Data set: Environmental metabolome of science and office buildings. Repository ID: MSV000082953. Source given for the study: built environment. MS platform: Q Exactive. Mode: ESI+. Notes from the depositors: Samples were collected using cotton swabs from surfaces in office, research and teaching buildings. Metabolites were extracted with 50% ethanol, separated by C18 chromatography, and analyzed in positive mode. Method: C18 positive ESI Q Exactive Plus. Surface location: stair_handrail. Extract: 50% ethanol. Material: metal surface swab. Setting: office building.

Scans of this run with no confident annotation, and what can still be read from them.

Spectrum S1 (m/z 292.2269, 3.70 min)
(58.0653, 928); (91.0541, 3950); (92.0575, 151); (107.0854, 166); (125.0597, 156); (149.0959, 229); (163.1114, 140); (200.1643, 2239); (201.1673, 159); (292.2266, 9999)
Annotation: C18H30NO2+; most likely C18H30NO2 as [M]+. No structure assigned. Likely class: Benzene and substituted derivatives.
Possible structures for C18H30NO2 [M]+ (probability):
C[N+](C)(CCCCCCCCC(=O)O)Cc1ccccc1 (in silico): 0.21
other: 0.79
Peak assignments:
58.0653 = C3H8N+
91.0541 = C7H7+
107.0854 = C8H11+
149.0959 = C10H13O+
200.1643 = C11H22NO2+
292.2266 = precursor

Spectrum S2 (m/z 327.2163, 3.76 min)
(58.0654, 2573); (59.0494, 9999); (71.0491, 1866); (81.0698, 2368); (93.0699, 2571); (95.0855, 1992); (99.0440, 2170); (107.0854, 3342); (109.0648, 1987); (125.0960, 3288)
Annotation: C18H31O5+; most likely C18H30O5 as [M+H]+. No structure assigned.
Peak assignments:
59.0494 = C3H7O+
71.0491 = C4H7O+
81.0698 = C6H9+
93.0699 = C7H9+
95.0855 = C7H11+
99.0440 = C5H7O2+
107.0854 = C8H11+
109.0648 = C7H9O+
125.0960 = C8H13O+

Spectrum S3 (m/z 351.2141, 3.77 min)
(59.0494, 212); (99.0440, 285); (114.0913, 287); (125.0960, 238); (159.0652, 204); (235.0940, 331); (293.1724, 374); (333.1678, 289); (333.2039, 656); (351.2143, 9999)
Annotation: C18H32NaO5+; most likely C18H32O5 as [M+Na]+. No structure assigned. A better scan would help confirm this.
Peak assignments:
59.0494 = C3H7O+
99.0440 = C5H7O2+
125.0960 = C8H13O+
159.0652 = C7H11O4+
235.0940 = C11H16NaO4+
293.1724 = C15H26NaO4+
333.2039 = C18H30NaO4+
351.2143 = precursor

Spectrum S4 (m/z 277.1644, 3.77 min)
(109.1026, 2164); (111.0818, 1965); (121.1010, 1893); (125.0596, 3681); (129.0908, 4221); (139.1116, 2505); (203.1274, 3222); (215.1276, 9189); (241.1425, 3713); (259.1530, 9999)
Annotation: Probably MG 10:1;O2, C13H24O6, as [M+H]+.
Peak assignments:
121.1010 = C9H13+
125.0596 = C7H9O2+
129.0908 = C7H13O2+
139.1116 = C9H15O+
203.1274 = C10H19O4+
215.1276 = C11H19O4+
241.1425 = C13H21O4+
259.1530 = C13H23O5+

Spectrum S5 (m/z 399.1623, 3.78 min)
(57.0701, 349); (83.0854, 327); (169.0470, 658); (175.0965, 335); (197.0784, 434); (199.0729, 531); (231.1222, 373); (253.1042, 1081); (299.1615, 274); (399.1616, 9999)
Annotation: Tentative composition C17H28NaO9+.
Peak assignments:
57.0701 = C4H9+
83.0854 = C6H11+
169.0470 = C6H10NaO4+
175.0965 = C8H15O4+
197.0784 = C8H14NaO4+
231.1222 = C11H19O5+
253.1042 = C11H18NaO5+
399.1616 = precursor

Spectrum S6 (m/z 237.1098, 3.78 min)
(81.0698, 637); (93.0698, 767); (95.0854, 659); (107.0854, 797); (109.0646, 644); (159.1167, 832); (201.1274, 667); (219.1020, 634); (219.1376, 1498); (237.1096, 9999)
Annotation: The ion is C11H18NaO4+. Another ion of the same compound would help confirm this.
Peak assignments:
81.0698 = C6H9+
93.0698 = C7H9+
95.0854 = C7H11+
107.0854 = C8H11+
109.0646 = C7H9O+
237.1096 = precursor

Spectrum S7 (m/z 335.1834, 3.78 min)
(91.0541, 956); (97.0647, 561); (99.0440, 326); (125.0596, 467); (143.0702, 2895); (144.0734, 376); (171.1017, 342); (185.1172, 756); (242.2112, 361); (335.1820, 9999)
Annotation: C17H28NaO5+; most likely C17H28O5 as [M+Na]+. No structure assigned. A better scan would help confirm this.
Peak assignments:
91.0541 = C7H7+
97.0647 = C6H9O+
99.0440 = C5H7O2+
125.0596 = C7H9O2+
143.0702 = C7H11O3+
171.1017 = C9H15O3+
185.1172 = C10H17O3+
335.1820 = precursor

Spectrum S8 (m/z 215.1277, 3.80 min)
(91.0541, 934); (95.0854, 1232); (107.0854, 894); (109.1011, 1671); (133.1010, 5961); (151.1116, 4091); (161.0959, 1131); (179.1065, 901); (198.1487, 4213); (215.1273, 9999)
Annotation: Tentatively the lipid FA 11:2;O2 (C11H18O4, [M+H]+).
Peak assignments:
91.0541 = C7H7+
95.0854 = C7H11+
107.0854 = C8H11+
109.1011 = C8H13+
133.1010 = C10H13+
151.1116 = C10H15O+
161.0959 = C11H13O+
179.1065 = C11H15O2+
215.1273 = precursor

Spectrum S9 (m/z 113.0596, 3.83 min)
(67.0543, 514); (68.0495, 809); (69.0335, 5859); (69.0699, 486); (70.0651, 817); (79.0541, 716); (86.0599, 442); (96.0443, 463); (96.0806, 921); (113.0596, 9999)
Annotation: Fragments with one fitting formula: 79.0541 C6H7+, 69.0699 C5H9+, 69.0335 C4H5O+, 68.0495 C4H6N+, 67.0543 C5H7+.

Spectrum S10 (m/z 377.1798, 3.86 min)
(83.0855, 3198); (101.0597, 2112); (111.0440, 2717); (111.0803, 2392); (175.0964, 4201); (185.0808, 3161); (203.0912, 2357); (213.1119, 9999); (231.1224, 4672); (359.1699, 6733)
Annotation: Reads as magnesium adduct ion (MgC17H27N3O5+).

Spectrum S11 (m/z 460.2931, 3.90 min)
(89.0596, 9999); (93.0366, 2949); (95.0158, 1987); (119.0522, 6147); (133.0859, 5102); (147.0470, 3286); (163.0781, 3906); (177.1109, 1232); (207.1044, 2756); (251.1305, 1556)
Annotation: Tentative composition C20H46NO8S+. The call may need more than this one scan.
Possible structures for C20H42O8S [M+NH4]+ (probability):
CCCCCCCCCCCCOCCOCCOCCOCCOS(=O)(=O)O: 0.30
other: 0.70
Peak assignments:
89.0596 = C4H9O2+
93.0366 = C3H9OS+
95.0158 = C2H7O2S+
119.0522 = C5H11OS+
133.0859 = C6H13O3+
147.0470 = C6H11O2S+
163.0781 = C7H15O2S+
207.1044 = C9H19O3S+
251.1305 = C11H23O4S+

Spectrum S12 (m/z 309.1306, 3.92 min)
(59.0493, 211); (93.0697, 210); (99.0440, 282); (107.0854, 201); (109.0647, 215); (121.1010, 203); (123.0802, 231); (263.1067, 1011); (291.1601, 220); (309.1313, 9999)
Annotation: Tentative composition C14H22NaO6+.
Peak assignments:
59.0493 = C3H7O+
93.0697 = C7H9+
99.0440 = C5H7O2+
107.0854 = C8H11+
109.0647 = C7H9O+
121.1010 = C9H13+
123.0802 = C8H11O+
309.1313 = precursor

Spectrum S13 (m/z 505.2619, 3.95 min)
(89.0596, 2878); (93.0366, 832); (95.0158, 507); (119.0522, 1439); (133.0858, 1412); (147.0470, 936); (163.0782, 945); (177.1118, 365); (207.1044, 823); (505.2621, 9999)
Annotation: Tentative composition C22H42NaO11+. Another ion of the same compound would help confirm this.

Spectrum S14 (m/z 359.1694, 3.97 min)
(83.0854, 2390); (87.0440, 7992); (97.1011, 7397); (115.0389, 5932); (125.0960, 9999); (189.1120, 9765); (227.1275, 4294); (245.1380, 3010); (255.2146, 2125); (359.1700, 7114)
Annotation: Tentative composition C17H27O8+.
Peak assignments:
83.0854 = C6H11+
87.0440 = C4H7O2+
97.1011 = C7H13+
115.0389 = C5H7O3+
125.0960 = C8H13O+
189.1120 = C9H17O4+
227.1275 = C12H19O4+
245.1380 = C12H21O5+
359.1700 = precursor

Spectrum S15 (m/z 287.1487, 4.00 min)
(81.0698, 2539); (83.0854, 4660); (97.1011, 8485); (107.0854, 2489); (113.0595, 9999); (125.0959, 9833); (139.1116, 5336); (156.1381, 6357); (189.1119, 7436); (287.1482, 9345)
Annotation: C14H23O6+; most likely C14H22O6 as [M+H]+. No structure assigned.
Peak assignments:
81.0698 = C6H9+
83.0854 = C6H11+
97.1011 = C7H13+
107.0854 = C8H11+
113.0595 = C6H9O2+
125.0959 = C8H13O+
139.1116 = C9H15O+
189.1119 = C9H17O4+
287.1482 = precursor

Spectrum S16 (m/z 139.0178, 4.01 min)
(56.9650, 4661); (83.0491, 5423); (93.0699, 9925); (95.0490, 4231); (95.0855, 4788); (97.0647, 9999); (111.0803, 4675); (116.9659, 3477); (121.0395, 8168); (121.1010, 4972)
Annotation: Not annotated.

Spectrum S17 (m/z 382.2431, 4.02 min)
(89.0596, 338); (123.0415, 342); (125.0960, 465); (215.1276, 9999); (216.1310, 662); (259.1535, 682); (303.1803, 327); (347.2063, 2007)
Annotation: C17H36NO8+; most likely C17H32O8 as [M+NH4]+. No structure assigned. Much of the strong signal is not assigned to this ion.

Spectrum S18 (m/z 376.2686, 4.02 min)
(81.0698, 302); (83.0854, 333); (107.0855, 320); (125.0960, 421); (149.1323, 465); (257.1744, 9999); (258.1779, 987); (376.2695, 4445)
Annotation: Tentative composition C19H38NO6+.
Peak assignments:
125.0960 = C8H13O+
149.1323 = C11H17+
257.1744 = C14H25O4+
376.2695 = precursor

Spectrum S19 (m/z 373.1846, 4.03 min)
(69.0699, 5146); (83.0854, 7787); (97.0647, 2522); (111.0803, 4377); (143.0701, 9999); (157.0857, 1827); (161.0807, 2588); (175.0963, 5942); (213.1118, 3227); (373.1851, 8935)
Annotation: Tentative composition C18H29O8+. A better scan would help confirm this.
Peak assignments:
69.0699 = C5H9+
83.0854 = C6H11+
97.0647 = C6H9O+
111.0803 = C7H11O+
143.0701 = C7H11O3+
157.0857 = C8H13O3+
161.0807 = C7H13O4+
175.0963 = C8H15O4+
213.1118 = C11H17O4+
373.1851 = precursor

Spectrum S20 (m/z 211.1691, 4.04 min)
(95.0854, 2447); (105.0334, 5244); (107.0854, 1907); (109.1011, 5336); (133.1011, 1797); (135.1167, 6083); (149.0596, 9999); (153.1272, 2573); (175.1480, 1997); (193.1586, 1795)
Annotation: C13H23O2+; most likely C13H22O2 as [M+H]+. No structure assigned.
Peak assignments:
95.0854 = C7H11+
107.0854 = C8H11+
109.1011 = C8H13+
133.1011 = C10H13+
135.1167 = C10H15+
153.1272 = C10H17O+
175.1480 = C13H19+
193.1586 = C13H21O+

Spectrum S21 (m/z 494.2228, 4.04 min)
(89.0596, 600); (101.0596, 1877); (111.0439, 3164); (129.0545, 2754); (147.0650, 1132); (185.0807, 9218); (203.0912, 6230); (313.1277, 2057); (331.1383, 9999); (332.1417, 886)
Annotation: Tentatively O=C(O)CCCCC(=O)OCC(COC(=O)CCCCC(=O)O)OC(=O)CCCCC(=O)O (C21H32O12, [M+NH4]+).
Possible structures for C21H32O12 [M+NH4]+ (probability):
O=C(O)CCCCC(=O)OCC(COC(=O)CCCCC(=O)O)OC(=O)CCCCC(=O)O: 0.70
other: 0.30
Peak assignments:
89.0596 = C4H9O2+
101.0596 = C5H9O2+
111.0439 = C6H7O2+
129.0545 = C6H9O3+
147.0650 = C6H11O4+
185.0807 = C9H13O4+
203.0912 = C9H15O5+
313.1277 = C15H21O7+
331.1383 = C15H23O8+

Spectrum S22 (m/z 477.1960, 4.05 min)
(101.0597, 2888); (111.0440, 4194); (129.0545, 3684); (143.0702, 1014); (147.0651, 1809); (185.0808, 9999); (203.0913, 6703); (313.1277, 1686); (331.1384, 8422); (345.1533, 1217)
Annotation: Tentatively O=C(O)CCCCC(=O)OCC(COC(=O)CCCCC(=O)O)OC(=O)CCCCC(=O)O (C21H32O12, [M+H]+).
Possible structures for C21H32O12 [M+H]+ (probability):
O=C(O)CCCCC(=O)OCC(COC(=O)CCCCC(=O)O)OC(=O)CCCCC(=O)O: 0.69
other: 0.31
Peak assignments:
101.0597 = C5H9O2+
111.0440 = C6H7O2+
129.0545 = C6H9O3+
143.0702 = C7H11O3+
147.0651 = C6H11O4+
185.0808 = C9H13O4+
203.0913 = C9H15O5+
313.1277 = C15H21O7+
331.1384 = C15H23O8+
345.1533 = C16H25O8+

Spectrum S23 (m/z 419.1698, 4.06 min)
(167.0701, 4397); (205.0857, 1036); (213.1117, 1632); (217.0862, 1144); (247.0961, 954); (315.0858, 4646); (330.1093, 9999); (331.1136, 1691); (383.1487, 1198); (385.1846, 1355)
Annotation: Likely syringaresinol, COc1cc(C2OCC3C(c4cc(OC)c(O)c(OC)c4)OCC23)cc(OC)c1O or a close isomer (C22H26O8, [M+H]+).
Possible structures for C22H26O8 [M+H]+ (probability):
syringaresinol, COc1cc(C2OCC3C(c4cc(OC)c(O)c(OC)c4)OCC23)cc(OC)c1O: 0.32
other: 0.68
Peak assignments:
167.0701 = C9H11O3+
205.0857 = C12H13O3+
213.1117 = C11H17O4+
217.0862 = C13H13O3+
247.0961 = C14H15O4+
315.0858 = C17H15O6+
330.1093 = C18H18O6+•
383.1487 = C22H23O6+

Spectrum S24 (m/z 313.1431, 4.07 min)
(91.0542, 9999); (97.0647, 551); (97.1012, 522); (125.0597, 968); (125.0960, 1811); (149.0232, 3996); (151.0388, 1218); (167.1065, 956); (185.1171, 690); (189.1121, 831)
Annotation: [M+H]+ of C19H20O4; a weak lead is Benzyl butyl phthalate, CCCCOC(=O)c1ccccc1C(=O)OCc1ccccc1 or something close to it. Likely class: Benzene and substituted derivatives.
Possible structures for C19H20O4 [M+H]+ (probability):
Benzyl butyl phthalate, CCCCOC(=O)c1ccccc1C(=O)OCc1ccccc1: 0.61
other: 0.39
Peak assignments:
91.0542 = C7H7+
97.0647 = C6H9O+
97.1012 = C7H13+
125.0597 = C7H9O2+
125.0960 = C8H13O+
149.0232 = C8H5O3+
151.0388 = C8H7O3+
167.1065 = C10H15O2+

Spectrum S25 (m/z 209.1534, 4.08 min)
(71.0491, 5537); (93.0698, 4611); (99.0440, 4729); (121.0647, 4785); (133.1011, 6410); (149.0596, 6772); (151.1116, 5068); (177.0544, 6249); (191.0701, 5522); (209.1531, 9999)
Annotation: C13H21O2+; most likely C13H20O2 as [M+H]+. No structure assigned.
Peak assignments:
71.0491 = C4H7O+
93.0698 = C7H9+
99.0440 = C5H7O2+
121.0647 = C8H9O+
133.1011 = C10H13+
151.1116 = C10H15O+
209.1531 = precursor

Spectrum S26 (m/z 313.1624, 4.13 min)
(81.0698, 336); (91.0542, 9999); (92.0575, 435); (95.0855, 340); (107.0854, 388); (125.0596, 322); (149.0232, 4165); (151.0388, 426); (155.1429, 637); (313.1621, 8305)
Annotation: Tentative composition C14H26NaO6+. Another ion of the same compound would help confirm this.
Peak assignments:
91.0542 = C7H7+
151.0388 = C8H7O3+
155.1429 = C10H19O+
313.1621 = precursor

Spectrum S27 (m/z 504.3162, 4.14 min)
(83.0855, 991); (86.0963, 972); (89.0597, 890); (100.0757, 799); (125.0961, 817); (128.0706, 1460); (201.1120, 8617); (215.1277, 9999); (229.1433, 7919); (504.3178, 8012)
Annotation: Tentative composition C25H46NO9+. The call may need more than this one scan.
Peak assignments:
83.0855 = C6H11+
89.0597 = C4H9O2+
125.0961 = C8H13O+
201.1120 = C10H17O4+
215.1277 = C11H19O4+
229.1433 = C12H21O4+
504.3178 = precursor

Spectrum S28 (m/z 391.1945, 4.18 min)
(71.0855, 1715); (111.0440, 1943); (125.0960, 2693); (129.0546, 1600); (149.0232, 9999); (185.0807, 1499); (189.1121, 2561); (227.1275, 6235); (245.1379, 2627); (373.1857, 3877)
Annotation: Neutral losses: C6H10O4 to 245.1379. Fragments with one fitting formula: 129.0546 C6H9O3+, 125.0960 C8H13O+, 111.0440 C6H7O2+, 71.0855 C5H11+.

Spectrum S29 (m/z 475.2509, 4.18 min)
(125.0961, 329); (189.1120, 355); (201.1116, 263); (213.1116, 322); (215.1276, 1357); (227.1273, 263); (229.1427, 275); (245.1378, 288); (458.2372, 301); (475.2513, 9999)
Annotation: C21H40NaO10+; most likely C21H40O10 as [M+Na]+. No structure assigned. Another ion of the same compound would help confirm this.
Peak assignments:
125.0961 = C8H13O+
189.1120 = C9H17O4+
201.1116 = C10H17O4+
213.1116 = C11H17O4+
215.1276 = C11H19O4+
227.1273 = C12H19O4+
229.1427 = C12H21O4+
245.1378 = C12H21O5+
475.2513 = precursor

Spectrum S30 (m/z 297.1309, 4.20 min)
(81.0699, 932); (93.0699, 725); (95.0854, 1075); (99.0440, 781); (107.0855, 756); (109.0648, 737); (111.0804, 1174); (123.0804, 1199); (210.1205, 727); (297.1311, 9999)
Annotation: Tentative composition C13H22NaO6+. The call may need more than this one scan.
Peak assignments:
81.0699 = C6H9+
93.0699 = C7H9+
95.0854 = C7H11+
99.0440 = C5H7O2+
107.0855 = C8H11+
109.0648 = C7H9O+
111.0804 = C7H11O+
123.0804 = C8H11O+
297.1311 = precursor

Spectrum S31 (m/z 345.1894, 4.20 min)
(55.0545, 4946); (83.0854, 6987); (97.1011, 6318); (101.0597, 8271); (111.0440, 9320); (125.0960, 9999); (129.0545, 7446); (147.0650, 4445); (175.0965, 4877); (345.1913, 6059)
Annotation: C17H29O7+; most likely C17H28O7 as [M+H]+. No structure assigned.
Peak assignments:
55.0545 = C4H7+
83.0854 = C6H11+
97.1011 = C7H13+
101.0597 = C5H9O2+
111.0440 = C6H7O2+
125.0960 = C8H13O+
129.0545 = C6H9O3+
147.0650 = C6H11O4+
175.0965 = C8H15O4+
345.1913 = precursor

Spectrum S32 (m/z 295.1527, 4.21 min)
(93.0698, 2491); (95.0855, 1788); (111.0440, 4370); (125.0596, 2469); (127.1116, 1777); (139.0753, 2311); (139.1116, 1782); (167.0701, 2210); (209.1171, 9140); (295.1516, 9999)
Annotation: Tentative composition C14H24NaO5+. Another ion of the same compound would help confirm this.
Peak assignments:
93.0698 = C7H9+
95.0855 = C7H11+
111.0440 = C6H7O2+
125.0596 = C7H9O2+
127.1116 = C8H15O+
139.0753 = C8H11O2+
139.1116 = C9H15O+
167.0701 = C9H11O3+
209.1171 = C12H17O3+
295.1516 = precursor

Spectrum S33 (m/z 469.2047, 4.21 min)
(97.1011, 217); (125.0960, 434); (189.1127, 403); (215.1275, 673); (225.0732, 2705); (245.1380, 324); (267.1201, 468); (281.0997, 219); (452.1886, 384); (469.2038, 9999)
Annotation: Tentative composition C21H34NaO10+.
Peak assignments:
97.1011 = C7H13+
125.0960 = C8H13O+
189.1127 = C9H17O4+
215.1275 = C11H19O4+
225.0732 = C9H14NaO5+
245.1380 = C12H21O5+
267.1201 = C12H20NaO5+
281.0997 = C12H18NaO6+
469.2038 = precursor

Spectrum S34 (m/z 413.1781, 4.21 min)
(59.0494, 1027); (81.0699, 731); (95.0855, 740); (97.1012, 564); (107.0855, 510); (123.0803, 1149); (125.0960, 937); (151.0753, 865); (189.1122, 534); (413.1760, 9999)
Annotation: Tentative composition C18H30NaO9+. Another ion of the same compound would help confirm this.
Peak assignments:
59.0494 = C3H7O+
81.0699 = C6H9+
95.0855 = C7H11+
97.1012 = C7H13+
107.0855 = C8H11+
123.0803 = C8H11O+
125.0960 = C8H13O+
151.0753 = C9H11O2+
189.1122 = C9H17O4+
413.1760 = precursor
